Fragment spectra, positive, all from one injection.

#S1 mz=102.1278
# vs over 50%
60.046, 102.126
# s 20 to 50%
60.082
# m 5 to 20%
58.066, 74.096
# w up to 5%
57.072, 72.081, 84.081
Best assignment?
C6H16N+; most likely C6H15N as [M+H]+. No structure assigned. Much of the strong signal is not assigned to this ion. RT = 9.8 min

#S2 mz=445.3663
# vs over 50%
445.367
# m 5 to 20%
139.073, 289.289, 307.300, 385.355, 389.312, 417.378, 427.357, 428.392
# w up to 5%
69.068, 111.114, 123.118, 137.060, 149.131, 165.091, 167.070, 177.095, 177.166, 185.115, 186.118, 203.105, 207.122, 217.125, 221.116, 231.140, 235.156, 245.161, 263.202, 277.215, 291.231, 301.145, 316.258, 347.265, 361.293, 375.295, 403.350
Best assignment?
Likely siloxane background ion. A better scan would help confirm this. Estimated probability 0.93. RT = 9.8 min

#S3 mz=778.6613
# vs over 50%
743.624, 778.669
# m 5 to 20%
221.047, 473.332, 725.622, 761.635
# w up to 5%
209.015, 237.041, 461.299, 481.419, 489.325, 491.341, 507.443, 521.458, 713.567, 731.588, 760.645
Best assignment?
Neutral losses: NH3 to 761.635, H2O + NH3 to 743.624. No confident formula. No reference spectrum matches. RT = 9.8 min

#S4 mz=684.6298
# vs over 50%
369.350 [C27H45+], 684.629 [C45H82NO3+ precursor]
# m 5 to 20%
428.368, 649.597 [C45H77O2+ (H2O + NH3 lost)]
# w up to 5%
81.070, 203.178, 243.211 [C18H27+], 259.241, 287.270, 341.308, 367.341, 368.341, 370.352, 371.364, 387.362 [C27H47O+], 439.376, 467.410, 649.659, 666.624, 667.663
What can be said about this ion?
C45H82NO3+; most likely C45H78O3 as [M+NH4]+. No structure assigned. Likely class: Steroids and steroid derivatives. Estimated probability 0.88. RT = 9.9 min

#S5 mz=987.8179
# vs over 50%
987.817 [C56H112N2O9P+ precursor]
# m 5 to 20%
902.733 [C55H101NO6P+ (CH11NO3 lost)], 927.739 [C54H104O9P+ (C2H8N2 lost)], 929.746 [C54H106O9P+ (C2H6N2 lost)]
# w up to 5%
59.062 [C2H7N2+], 905.728, 905.766, 927.685, 928.741, 943.745 [C53H104N2O9P+ (C3H8 lost)]
Identity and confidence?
Tentatively the lipid PS O-50:2 (C56H108NO9P, [M+NH4]+). A better scan would help confirm this. Estimated probability 0.65. RT = 10.2 min

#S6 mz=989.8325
# vs over 50%
989.832 [C63H109N2O6+ precursor]
# s 20 to 50%
904.744
# w up to 5%
59.062 [C2H7N2+], 877.725 [C57H97O6+], 903.745, 907.754, 907.813, 929.782, 930.655, 931.840, 945.732, 945.760 [C60H101N2O6+ (C3H8 lost)], 953.728
Identity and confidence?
Ion formula probably C63H109N2O6+. This ion alone may not settle the call. Estimated probability 0.77. RT = 10.3 min

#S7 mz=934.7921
# vs over 50%
934.803
# s 20 to 50%
630.619 [C42H80NO2+], 916.854
# m 5 to 20%
589.517 [C38H69O4+], 612.609 [C42H78NO+]
# w up to 5%
262.250, 264.267 [C18H34N+], 327.286, 613.526, 625.523, 635.500, 637.518 [C42H69O4+], 647.506 [C43H67O4+], 649.524, 827.670, 852.712 [C54H94NO6+ (C6H10 lost)], 857.710, 899.748 [C60H99O5+ (H2O + NH3 lost)], 899.784, 917.758 [C60H101O6+ (NH3 lost)], 917.873, 928.747, 931.905
Identity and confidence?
Composition C60H104NO6+; not identified further. Likely class: Glycerolipids. Estimated probability 0.99. RT = 10.3 min

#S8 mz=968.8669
# vs over 50%
968.865 [C62H114NO6+ precursor]
# m 5 to 20%
88.113
# w up to 5%
373.212 [C26H29O2+], 623.508, 965.756
Identity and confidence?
Ion formula probably C62H114NO6+. A better scan would help confirm this. Estimated probability 0.72. RT = 10.4 min

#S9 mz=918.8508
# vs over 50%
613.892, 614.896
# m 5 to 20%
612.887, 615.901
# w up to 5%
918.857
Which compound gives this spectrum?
Ion formula probably C58H112NO6+. A better scan would help confirm this. Much of the strong signal is not assigned to this ion. RT = 10.5 min

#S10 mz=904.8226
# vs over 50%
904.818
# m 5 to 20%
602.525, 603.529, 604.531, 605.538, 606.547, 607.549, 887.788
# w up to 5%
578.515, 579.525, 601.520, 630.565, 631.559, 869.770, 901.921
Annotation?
Neutral losses: NH3 to 887.788. No confident formula. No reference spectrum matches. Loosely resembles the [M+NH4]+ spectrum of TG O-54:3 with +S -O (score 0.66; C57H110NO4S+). RT = 10.5 min

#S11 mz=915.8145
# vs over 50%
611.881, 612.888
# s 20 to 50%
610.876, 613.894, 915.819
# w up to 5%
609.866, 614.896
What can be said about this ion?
Ion formula probably C57H107N2O6+. This ion alone may not settle the call. Much of the strong signal is not assigned to this ion. RT = 10.5 min

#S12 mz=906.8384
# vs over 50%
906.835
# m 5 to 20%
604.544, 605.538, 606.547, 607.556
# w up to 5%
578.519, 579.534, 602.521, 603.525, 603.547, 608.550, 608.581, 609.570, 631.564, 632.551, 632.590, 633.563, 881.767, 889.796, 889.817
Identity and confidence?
Ion formula probably C57H110NO6+. What was isolated is the M+2 isotope of that ion. Estimated probability 0.81. RT = 10.7 min

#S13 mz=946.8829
# vs over 50%
946.884 [C60H116NO6+ precursor]
# m 5 to 20%
88.113
# w up to 5%
205.081, 206.085, 279.163, 280.165, 369.354 [C27H45+], 370.366 [C23H48NO2+], 610.850, 610.886, 611.877, 611.909, 625.514, 642.922, 642.944, 643.929, 643.953, 644.953, 667.620 [C42H83O5+], 673.510
Best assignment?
Ion formula probably C60H116NO6+. Estimated probability 0.64. RT = 10.7 min

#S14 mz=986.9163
# vs over 50%
986.914 [C63H120NO6+ precursor]
# m 5 to 20%
102.128
# w up to 5%
88.114, 631.601 [C42H79O3+], 639.593 [C40H79O5+], 969.858
Identity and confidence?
Ion formula probably C63H120NO6+. Estimated probability 0.79. RT = 10.7 min

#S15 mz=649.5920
# vs over 50%
649.596 [C45H77O2+ precursor]
# m 5 to 20%
361.311 [C24H41O2+], 369.353 [C27H45+]
# w up to 5%
81.071 [C6H9+], 109.100, 135.116, 147.119, 161.132, 175.144, 189.163, 203.177 [C15H23+], 217.195, 219.208, 243.209 [C18H27+], 259.246, 273.255 [C20H33+], 287.276, 293.253, 299.273, 301.293, 305.248, 313.286, 319.263, 333.280, 347.297 [C23H39O2+], 355.337 [C26H43+], 373.315, 387.329, 401.351, 441.376 [C30H49O2+], 455.388, 523.451
Identity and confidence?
Tentatively the lipid CE 18:2 (C45H76O2, [M+H]+). Estimated probability 0.57. RT = 10.7 min

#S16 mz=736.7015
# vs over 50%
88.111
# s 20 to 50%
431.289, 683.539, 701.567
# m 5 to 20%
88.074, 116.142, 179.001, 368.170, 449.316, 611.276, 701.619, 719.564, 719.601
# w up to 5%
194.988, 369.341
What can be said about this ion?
Ion formula probably C50H90NO2+. Likely class: Steroids and steroid derivatives. A better scan would help confirm this. Estimated probability 0.88. RT = 10.8 min

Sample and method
Source: Mus musculus
Sample: treatment: high-fat diet; strain: C57BL/6; time: 24 weeks of age; material: plasma
Title: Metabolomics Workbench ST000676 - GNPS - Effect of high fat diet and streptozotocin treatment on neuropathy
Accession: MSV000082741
